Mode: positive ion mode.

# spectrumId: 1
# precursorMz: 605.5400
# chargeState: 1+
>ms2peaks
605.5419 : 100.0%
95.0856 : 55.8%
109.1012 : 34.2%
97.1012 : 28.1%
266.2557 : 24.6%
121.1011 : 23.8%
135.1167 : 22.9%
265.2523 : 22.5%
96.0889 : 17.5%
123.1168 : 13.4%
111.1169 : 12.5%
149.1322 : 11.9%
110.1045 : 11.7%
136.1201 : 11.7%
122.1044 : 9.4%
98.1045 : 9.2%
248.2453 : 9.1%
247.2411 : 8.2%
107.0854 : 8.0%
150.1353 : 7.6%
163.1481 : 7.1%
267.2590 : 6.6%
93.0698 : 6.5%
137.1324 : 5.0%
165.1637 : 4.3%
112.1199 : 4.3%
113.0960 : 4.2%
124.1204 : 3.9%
Small ions: 165.1637 C12H21+, 163.1481 C12H19+, 149.1322 C11H17+, 137.1324 C10H17+, 135.1167 C10H15+, 123.1168 C9H15+, 121.1011 C9H13+, 111.1169 C8H15+, 109.1012 C8H13+, 107.0854 C8H11+, 97.1012 C7H13+, 95.0856 C7H11+, 93.0698 C7H9+. Formula: undetermined. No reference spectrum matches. Retention time: 51.1 min.

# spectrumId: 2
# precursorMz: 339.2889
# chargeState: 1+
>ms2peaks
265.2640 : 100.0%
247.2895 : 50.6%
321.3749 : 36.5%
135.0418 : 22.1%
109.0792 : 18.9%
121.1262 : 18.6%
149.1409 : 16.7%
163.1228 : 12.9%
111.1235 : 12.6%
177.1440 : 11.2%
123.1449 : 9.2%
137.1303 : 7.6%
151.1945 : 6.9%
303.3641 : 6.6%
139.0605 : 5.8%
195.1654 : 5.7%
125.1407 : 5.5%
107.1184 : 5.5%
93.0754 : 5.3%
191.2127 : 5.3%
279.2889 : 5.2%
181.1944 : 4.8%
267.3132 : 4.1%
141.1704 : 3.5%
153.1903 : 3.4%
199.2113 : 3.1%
Composition C21H39O3+; not identified further. This scan alone may not settle the call. Some main peaks are unassigned, so the spectrum may be mixed. Retention time: 51.7 min.

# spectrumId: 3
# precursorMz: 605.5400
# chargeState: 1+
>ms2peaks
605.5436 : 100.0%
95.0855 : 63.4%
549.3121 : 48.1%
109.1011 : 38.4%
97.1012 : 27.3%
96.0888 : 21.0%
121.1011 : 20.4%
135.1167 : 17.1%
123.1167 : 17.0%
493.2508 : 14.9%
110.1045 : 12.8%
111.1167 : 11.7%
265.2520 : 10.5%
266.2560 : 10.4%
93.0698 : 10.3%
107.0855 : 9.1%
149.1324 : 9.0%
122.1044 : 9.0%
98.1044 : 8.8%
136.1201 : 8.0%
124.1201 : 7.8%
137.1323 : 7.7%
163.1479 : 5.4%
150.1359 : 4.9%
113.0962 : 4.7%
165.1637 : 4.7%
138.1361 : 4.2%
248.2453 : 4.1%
Small ions: 165.1637 C12H21+, 163.1479 C12H19+, 149.1324 C11H17+, 137.1323 C10H17+, 135.1167 C10H15+, 123.1167 C9H15+, 121.1011 C9H13+, 111.1167 C8H15+, 109.1011 C8H13+, 107.0855 C8H11+, 97.1012 C7H13+, 95.0855 C7H11+, 93.0698 C7H9+. Formula: undetermined. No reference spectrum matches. Retention time: 52.2 min.

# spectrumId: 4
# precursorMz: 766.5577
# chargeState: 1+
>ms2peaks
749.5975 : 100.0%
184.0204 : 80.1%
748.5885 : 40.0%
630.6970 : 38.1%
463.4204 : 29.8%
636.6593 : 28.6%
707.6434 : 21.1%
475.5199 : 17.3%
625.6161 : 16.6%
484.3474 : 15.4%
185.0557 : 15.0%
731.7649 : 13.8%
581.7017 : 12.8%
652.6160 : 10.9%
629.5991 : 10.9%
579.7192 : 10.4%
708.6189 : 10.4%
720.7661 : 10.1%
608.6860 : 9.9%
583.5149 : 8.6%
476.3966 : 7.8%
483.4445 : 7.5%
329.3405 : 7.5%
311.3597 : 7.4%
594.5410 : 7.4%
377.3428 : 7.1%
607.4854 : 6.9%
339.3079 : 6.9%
Tentative composition C40H81NO10P+. Retention time: 51.5 min.

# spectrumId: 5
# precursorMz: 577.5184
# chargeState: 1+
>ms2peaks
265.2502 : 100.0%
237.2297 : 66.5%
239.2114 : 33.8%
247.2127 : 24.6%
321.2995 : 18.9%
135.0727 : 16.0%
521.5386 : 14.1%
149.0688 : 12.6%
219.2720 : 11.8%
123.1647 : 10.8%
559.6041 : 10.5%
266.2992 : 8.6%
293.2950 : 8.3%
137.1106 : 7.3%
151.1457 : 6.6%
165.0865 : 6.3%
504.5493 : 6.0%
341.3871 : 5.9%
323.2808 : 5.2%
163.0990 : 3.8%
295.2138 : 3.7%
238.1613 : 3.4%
Composition C37H69O4+; not identified further. This scan alone may not settle the call. Retention time: 51.4 min.

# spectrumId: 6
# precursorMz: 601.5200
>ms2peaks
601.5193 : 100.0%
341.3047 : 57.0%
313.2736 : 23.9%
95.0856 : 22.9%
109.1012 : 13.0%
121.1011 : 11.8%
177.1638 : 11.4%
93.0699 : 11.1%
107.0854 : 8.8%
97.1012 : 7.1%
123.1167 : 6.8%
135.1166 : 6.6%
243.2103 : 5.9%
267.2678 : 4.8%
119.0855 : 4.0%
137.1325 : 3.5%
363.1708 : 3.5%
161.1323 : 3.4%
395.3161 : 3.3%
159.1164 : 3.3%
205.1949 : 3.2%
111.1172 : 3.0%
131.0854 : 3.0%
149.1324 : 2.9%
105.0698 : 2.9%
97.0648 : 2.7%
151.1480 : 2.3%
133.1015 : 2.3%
Tentative composition C39H69O4+. Retention time: 51.3 min.
Annotated peaks: 93.0699 = C7H9+; 95.0856 = C7H11+; 97.0648 = C6H9O+; 97.1012 = C7H13+; 105.0698 = C8H9+; 107.0854 = C8H11+; 109.1012 = C8H13+; 111.1172 = C8H15+; 119.0855 = C9H11+; 121.1011 = C9H13+; 123.1167 = C9H15+; 131.0854 = C10H11+; 135.1166 = C10H15+; 137.1325 = C10H17+; 149.1324 = C11H17+; 159.1164 = C12H15+; 161.1323 = C12H17+; 177.1638 = C13H21+; 205.1949 = C15H25+; 243.2103 = C18H27+; 267.2678 = C18H35O+; 313.2736 = C19H37O3+; 341.3047 = C21H41O3+; 395.3161 = C24H43O4+; 601.5193 = precursor

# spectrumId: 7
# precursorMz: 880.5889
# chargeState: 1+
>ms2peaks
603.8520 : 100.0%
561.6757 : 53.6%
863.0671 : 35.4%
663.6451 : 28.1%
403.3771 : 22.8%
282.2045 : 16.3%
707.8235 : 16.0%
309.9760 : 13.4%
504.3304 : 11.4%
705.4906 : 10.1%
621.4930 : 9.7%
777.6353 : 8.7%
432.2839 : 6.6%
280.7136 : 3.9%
Tentative composition C45H87NO13P+. Another ion of the same compound would help confirm this. Some main peaks are unassigned, so the spectrum may be mixed. Retention time: 51.8 min.

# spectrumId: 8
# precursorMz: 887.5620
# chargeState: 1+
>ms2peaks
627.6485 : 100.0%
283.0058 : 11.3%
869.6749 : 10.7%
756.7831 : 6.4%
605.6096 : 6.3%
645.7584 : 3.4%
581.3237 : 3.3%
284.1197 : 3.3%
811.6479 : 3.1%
Tentative composition C47H84O13P+. Another ion of the same compound would help confirm this. Retention time: 51.5 min.

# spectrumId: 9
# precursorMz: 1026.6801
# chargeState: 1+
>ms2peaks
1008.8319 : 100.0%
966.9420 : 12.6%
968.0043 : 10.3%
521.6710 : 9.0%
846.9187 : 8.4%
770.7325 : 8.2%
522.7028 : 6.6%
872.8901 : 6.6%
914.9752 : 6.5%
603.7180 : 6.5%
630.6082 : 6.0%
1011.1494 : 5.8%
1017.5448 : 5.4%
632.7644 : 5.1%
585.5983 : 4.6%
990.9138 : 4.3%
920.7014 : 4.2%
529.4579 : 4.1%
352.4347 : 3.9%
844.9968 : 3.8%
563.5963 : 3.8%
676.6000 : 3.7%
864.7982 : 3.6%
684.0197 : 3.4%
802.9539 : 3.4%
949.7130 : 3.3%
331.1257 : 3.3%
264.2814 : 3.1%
Tentative composition C52H98NO18+. What was isolated is the M+2 isotope of that ion. Retention time: 52.1 min.

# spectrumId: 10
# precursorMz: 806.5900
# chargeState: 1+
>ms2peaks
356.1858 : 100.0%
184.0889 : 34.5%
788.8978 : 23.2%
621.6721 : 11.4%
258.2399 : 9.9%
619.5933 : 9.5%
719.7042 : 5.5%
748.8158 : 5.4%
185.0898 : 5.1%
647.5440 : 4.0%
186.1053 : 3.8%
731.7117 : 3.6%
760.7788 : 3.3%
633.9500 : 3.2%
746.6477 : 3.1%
C43H85NO10P+; most likely C43H84NO10P as [M+H]+. No structure assigned. Likely class: Glycerophospholipids. This scan alone may not settle the call. Estimated probability 0.80. Retention time: 51.8 min.
Annotated peaks: 356.1858 = C21H26NO4+

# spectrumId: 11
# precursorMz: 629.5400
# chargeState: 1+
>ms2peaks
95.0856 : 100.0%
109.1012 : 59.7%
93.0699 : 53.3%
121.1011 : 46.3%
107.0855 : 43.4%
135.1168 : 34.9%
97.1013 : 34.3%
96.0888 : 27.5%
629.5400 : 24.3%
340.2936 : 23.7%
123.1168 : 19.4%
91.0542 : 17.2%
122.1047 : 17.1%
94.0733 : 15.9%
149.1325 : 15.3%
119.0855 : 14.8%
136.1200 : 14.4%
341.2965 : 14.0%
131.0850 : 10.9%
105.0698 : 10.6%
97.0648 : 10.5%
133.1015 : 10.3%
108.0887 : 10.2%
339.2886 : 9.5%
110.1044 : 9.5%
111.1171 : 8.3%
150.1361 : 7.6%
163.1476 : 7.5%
Tentative formulas, best first: C43H69N2O+ (78% of fragment height). If C43H69N2O+: fragment formulas: 341.2965 C23H37N2+, 163.1476 C12H19+, 149.1325 C11H17+, 135.1168 C10H15+, 133.1015 C10H13+, 131.0850 C10H11+, 123.1168 C9H15+, 121.1011 C9H13+, 119.0855 C9H11+, 111.1171 C8H15+, 109.1012 C8H13+, 107.0855 C8H11+, 105.0698 C8H9+, 97.1013 C7H13+, 97.0648 C6H9O+, 95.0856 C7H11+, 93.0699 C7H9+, 91.0542 C7H7+. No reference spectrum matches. Retention time: 51.5 min.

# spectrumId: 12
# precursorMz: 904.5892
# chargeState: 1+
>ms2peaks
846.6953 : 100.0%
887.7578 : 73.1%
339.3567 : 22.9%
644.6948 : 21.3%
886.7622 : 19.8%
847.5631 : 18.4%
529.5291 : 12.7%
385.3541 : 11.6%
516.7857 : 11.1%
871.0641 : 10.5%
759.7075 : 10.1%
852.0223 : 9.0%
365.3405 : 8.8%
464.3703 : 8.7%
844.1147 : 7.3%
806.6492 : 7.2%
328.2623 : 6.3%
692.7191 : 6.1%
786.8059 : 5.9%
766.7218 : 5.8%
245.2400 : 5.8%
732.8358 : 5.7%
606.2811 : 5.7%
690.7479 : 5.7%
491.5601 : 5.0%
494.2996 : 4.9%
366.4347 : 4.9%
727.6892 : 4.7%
Tentative composition C47H87NO13P+. This scan alone may not settle the call. Some main peaks are unassigned, so the spectrum may be mixed. Retention time: 51.3 min.

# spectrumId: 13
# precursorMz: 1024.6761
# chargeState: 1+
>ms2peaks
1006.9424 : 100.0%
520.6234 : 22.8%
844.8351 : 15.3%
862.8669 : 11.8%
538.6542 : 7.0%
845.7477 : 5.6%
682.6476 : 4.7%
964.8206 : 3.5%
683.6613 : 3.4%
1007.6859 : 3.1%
Tentative composition C52H98NO18+. This scan alone may not settle the call. Some main peaks are unassigned, so the spectrum may be mixed. Retention time: 52.0 min.

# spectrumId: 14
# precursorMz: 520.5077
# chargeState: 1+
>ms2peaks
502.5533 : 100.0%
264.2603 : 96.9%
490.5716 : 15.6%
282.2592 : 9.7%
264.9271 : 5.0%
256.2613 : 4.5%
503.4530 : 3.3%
Composition C34H66NO2+; not identified further. This scan alone may not settle the call. Some main peaks are unassigned, so the spectrum may be mixed. Retention time: 51.3 min.

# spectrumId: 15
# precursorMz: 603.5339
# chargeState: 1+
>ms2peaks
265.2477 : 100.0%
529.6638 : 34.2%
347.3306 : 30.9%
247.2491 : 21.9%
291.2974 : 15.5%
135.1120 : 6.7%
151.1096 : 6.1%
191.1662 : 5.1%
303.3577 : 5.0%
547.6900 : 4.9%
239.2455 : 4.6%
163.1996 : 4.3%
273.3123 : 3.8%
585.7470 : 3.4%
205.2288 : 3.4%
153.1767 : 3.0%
Tentative composition C39H71O4+. Retention time: 51.9 min.

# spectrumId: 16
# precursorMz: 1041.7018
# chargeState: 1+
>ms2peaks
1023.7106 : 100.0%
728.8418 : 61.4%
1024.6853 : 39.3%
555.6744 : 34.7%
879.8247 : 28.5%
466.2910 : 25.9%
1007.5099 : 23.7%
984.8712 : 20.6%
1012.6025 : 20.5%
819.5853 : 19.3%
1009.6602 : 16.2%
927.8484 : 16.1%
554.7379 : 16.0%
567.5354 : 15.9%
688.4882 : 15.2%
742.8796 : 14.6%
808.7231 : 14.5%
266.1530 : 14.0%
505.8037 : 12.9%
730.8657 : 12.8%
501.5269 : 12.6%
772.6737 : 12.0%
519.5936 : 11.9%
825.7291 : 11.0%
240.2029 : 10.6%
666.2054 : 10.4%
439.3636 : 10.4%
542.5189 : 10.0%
Tentative composition C52H101N2O18+. Another ion of the same compound would help confirm this. Some main peaks are unassigned, so the spectrum may be mixed. Retention time: 51.2 min.

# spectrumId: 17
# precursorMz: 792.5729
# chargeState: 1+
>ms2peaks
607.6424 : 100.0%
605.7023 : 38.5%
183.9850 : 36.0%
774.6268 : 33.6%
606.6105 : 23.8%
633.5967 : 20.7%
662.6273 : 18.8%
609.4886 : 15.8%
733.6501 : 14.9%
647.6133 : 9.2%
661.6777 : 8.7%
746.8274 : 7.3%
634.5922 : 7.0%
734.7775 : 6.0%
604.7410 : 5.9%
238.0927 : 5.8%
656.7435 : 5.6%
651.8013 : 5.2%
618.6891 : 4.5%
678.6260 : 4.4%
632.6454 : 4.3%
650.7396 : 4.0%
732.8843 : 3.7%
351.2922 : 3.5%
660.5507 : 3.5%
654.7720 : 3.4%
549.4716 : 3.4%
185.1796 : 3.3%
Tentative composition C42H83NO10P+. Retention time: 52.1 min.

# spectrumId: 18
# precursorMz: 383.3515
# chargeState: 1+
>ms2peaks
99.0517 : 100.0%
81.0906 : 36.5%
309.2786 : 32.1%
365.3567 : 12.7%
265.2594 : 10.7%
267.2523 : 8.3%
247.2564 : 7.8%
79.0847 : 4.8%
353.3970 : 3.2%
Composition C24H47O3+; not identified further. This scan alone may not settle the call. Retention time: 51.5 min.

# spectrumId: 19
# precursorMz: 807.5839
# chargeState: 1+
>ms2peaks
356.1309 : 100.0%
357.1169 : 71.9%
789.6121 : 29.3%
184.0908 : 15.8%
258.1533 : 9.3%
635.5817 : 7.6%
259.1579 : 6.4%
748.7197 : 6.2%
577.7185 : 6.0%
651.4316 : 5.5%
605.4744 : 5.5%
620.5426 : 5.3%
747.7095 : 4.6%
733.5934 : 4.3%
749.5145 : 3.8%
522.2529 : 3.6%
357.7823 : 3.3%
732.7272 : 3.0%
Tentative composition C42H84N2O10P+. This scan alone may not settle the call. Retention time: 51.6 min.

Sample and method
Species: Homo sapiens
MS platform: LTQ Orbitrap Velos
Preparation in this study: MPLEx chloroform/methanol extraction of cells; lipid (organic) phase dried and analysed by reversed-phase LC-MS/MS on LTQ Orbitrap Velos, positive mode, HSS T3 column.
Time: 12 h
Method: lipidomics, positive mode, LC-MS/MS, LTQ Orbitrap Velos
Extract: MPLEx chloroform/methanol, lipid phase
Treatment: icMERS-CoV infection
Material: primary human airway epithelial cells
Title: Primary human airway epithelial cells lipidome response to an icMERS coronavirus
